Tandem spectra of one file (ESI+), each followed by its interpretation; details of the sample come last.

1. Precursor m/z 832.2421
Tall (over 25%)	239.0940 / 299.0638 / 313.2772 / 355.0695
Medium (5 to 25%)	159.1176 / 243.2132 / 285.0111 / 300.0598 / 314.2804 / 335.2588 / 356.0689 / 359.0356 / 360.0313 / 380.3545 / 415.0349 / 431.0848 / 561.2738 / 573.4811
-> Reads as siloxane background ion. A better scan would help confirm this. Estimated probability 0.93. tR 10.6 min.

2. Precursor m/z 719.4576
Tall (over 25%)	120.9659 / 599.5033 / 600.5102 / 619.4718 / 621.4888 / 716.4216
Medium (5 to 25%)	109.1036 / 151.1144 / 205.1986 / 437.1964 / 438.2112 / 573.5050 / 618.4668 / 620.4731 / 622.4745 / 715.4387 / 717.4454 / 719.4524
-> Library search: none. No confident formula. tR 10.8 min.

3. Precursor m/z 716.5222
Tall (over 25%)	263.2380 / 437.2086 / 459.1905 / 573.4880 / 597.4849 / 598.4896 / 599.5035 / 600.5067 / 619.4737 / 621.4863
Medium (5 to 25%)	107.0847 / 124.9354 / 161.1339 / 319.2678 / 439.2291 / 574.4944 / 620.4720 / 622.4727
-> Best ion formula, uncertain: C39H75NO8P+. tR 10.8 min.

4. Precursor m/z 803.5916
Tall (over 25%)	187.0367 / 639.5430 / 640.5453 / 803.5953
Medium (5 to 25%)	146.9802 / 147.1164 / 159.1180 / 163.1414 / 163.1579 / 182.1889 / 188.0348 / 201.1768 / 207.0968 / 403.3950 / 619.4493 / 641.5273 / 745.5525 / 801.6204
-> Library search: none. No confident formula. Low-mass fragments fit 147.1164 C11H15+. tR 11.0 min.

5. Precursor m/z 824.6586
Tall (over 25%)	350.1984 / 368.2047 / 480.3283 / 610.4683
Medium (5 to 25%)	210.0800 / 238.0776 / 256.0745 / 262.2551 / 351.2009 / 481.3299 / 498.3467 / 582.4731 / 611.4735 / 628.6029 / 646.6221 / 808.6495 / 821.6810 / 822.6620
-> Tentatively the lipid HexCer 42:2;O4 (C48H91NO10, [M+H-H2O]+). Estimated probability 0.57. tR 11.0 min.
Assigned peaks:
628.6029 C42H78NO2+
610.4683 C35H64NO7+
582.4731 C34H64NO6+
368.2047 C19H30NO6+
351.2009 C16H31O8+
238.0776 C19H10+•

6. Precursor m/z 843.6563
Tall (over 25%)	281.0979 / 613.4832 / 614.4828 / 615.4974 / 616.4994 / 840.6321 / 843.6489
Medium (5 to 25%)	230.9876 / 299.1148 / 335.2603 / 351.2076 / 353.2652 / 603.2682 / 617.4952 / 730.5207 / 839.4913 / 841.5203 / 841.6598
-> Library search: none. No confident formula. tR 11.0 min.

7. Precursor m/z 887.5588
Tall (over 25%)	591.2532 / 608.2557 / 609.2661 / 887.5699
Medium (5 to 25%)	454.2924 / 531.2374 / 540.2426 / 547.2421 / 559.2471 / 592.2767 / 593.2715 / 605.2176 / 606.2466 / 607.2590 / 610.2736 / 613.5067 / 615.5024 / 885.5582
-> Ion C55H73N4O6+, likely [M+H]+ of C55H72N4O6; structure open. The selected precursor is its M+2 isotope peak. Estimated probability 0.73. tR 11.3 min.

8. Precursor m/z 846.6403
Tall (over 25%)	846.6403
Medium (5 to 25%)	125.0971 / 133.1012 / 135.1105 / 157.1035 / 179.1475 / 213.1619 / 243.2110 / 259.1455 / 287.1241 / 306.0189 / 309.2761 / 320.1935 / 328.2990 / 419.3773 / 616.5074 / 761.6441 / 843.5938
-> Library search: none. No confident formula. Low-mass fragments fit 133.1012 C10H13+. tR 11.4 min.

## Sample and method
Source: Acer (maple)
MS platform: maXis
Material: maple leaves
Extract: DCM:MeOH 2:1
Method: maXis Q-TOF, C18, positive ESI
Title: 3DAtta texana fungus garden
Tags: Atta texana, Fungus-growing Atta texana
